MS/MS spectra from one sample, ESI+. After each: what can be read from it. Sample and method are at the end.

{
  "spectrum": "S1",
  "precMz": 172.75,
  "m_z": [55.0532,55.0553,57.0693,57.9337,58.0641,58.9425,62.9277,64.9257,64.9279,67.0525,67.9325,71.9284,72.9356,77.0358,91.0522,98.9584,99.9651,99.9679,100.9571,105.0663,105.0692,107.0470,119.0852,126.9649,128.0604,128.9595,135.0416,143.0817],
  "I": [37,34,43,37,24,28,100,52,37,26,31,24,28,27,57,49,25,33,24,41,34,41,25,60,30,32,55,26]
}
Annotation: No formula scored well. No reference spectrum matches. It comes off at 1814 s.

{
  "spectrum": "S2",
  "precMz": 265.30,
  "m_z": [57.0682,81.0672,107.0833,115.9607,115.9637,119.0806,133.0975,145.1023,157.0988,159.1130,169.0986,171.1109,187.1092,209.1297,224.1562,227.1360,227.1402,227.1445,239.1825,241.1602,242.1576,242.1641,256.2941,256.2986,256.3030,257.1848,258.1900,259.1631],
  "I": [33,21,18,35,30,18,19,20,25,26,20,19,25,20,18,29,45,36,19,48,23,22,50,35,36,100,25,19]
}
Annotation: No formula scored well. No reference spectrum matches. It comes off at 1814 s.

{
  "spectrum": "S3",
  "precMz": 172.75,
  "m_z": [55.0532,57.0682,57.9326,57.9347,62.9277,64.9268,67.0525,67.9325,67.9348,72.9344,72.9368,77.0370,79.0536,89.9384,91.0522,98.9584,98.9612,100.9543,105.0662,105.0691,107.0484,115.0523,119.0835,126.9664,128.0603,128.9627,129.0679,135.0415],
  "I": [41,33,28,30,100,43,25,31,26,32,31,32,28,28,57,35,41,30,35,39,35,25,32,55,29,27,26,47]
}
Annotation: No formula scored well. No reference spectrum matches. It comes off at 1814 s.

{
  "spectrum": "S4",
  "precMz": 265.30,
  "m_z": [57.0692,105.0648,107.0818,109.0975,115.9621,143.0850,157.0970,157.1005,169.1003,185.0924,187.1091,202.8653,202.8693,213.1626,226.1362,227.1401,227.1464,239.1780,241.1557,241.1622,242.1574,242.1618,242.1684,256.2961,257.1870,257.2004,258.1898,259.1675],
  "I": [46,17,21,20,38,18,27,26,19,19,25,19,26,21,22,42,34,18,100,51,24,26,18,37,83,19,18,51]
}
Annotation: No formula scored well. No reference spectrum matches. It comes off at 1814 s.

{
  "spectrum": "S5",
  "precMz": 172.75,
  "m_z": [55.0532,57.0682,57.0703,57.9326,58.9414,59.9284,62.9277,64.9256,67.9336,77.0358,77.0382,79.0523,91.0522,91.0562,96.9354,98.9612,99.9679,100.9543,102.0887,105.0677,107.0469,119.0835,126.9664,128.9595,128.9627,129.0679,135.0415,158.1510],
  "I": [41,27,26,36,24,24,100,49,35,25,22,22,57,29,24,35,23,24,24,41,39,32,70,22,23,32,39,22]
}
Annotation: No formula scored well. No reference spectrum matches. It comes off at 1815 s.

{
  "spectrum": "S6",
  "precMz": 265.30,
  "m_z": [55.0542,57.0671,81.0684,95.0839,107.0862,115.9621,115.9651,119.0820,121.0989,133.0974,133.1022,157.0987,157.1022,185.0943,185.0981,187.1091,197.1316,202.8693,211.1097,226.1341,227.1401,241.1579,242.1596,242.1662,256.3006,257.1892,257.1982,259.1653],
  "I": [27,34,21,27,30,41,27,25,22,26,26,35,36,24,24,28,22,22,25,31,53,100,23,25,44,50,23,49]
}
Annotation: Low-mass fragments fit 55.0542 C4H7+. No formula scored well. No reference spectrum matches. It comes off at 1815 s.

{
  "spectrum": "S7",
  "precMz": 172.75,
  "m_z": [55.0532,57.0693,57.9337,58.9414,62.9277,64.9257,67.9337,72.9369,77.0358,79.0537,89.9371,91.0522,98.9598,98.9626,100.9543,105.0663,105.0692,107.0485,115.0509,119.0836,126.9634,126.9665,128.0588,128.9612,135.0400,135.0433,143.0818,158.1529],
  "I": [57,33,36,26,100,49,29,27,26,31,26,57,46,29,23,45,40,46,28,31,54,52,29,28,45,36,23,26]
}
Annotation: No formula scored well. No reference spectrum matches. It comes off at 1816 s.

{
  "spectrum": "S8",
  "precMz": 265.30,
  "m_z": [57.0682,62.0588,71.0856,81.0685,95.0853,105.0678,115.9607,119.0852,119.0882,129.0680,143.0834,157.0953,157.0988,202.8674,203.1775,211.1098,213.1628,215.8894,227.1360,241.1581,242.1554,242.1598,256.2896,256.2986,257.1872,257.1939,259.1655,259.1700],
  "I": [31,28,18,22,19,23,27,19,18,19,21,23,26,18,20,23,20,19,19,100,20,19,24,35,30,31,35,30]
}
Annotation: No formula scored well. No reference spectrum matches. It comes off at 1816 s.

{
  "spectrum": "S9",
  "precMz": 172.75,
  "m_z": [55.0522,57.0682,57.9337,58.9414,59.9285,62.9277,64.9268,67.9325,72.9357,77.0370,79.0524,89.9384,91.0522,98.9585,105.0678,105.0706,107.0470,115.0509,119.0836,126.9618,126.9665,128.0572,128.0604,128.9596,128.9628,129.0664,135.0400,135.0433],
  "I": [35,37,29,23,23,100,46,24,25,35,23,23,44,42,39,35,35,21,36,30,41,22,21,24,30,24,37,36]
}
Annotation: No formula scored well. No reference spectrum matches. It comes off at 1816 s.

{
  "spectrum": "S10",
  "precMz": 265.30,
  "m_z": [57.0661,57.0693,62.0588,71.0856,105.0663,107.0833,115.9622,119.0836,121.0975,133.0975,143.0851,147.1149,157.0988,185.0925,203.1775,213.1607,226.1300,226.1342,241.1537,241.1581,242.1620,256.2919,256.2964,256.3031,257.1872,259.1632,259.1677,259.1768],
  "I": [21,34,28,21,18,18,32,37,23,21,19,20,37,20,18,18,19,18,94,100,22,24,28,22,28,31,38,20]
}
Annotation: No formula scored well. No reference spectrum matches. It comes off at 1817 s.

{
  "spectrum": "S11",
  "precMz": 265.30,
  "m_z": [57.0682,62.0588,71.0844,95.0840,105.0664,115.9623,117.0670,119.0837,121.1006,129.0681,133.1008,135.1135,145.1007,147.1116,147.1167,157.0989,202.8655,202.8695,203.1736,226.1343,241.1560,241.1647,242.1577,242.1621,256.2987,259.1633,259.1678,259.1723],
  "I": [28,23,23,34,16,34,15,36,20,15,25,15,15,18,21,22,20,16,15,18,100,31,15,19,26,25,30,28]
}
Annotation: No formula scored well. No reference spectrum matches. It comes off at 1817 s.

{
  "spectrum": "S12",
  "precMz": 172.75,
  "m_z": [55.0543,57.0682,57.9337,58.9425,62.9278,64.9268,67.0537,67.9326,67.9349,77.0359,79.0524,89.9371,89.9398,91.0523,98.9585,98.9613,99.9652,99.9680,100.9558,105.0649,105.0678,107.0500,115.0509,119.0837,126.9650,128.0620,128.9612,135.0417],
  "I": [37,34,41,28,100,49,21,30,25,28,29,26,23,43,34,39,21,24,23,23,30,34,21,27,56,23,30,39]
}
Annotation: No formula scored well. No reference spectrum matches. It comes off at 1818 s.

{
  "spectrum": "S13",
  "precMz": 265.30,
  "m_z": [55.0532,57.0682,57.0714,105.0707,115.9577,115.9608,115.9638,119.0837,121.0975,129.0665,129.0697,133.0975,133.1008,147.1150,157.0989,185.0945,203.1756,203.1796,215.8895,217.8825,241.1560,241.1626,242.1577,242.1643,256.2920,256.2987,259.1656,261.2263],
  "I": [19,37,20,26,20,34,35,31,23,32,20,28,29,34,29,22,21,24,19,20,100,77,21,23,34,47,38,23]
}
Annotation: No formula scored well. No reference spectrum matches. It comes off at 1818 s.

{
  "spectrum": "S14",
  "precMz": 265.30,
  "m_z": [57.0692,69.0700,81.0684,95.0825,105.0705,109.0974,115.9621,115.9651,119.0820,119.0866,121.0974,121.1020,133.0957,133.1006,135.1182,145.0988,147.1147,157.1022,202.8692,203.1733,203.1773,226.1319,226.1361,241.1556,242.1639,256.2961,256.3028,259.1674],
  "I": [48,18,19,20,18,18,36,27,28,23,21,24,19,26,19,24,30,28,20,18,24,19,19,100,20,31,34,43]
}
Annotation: No formula scored well. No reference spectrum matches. It comes off at 1819 s.

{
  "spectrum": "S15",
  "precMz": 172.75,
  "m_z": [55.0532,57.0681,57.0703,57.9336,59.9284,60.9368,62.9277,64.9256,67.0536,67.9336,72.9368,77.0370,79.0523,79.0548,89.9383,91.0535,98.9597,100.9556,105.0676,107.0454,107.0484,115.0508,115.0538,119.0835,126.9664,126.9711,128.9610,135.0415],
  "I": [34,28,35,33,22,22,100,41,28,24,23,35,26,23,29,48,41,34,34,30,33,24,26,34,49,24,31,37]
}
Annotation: No formula scored well. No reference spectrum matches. It comes off at 1819 s.

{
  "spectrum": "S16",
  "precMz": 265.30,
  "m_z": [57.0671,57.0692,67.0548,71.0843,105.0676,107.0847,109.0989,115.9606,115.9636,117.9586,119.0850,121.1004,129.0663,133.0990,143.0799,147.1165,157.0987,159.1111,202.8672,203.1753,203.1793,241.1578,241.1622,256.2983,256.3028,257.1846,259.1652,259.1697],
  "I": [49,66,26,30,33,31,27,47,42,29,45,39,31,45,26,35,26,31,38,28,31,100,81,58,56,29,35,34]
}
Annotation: No formula scored well. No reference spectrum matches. It comes off at 1819 s.

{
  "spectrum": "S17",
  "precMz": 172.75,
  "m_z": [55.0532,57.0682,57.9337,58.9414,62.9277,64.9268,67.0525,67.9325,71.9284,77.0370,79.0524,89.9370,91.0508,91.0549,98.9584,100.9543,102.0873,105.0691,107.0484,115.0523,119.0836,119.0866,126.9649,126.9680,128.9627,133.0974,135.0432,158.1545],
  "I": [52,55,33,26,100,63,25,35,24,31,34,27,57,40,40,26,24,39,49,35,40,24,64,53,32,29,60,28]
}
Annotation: No formula scored well. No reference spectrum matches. It comes off at 1820 s.

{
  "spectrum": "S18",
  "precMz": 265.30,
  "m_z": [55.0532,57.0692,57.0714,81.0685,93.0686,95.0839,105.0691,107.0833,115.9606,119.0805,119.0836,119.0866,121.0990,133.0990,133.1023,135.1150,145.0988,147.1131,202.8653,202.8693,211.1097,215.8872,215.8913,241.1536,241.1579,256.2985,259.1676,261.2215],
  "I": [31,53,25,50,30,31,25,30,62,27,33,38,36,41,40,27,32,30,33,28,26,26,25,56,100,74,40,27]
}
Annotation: No formula scored well. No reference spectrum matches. It comes off at 1820 s.

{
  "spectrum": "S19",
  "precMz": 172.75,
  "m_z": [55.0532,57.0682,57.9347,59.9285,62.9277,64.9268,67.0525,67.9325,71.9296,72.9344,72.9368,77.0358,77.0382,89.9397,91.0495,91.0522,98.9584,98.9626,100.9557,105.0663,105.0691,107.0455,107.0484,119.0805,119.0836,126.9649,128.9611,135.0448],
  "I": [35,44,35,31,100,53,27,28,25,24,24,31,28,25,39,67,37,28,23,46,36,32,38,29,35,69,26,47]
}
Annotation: No formula scored well. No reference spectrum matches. It comes off at 1821 s.

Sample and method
Source given for the study: Water
Run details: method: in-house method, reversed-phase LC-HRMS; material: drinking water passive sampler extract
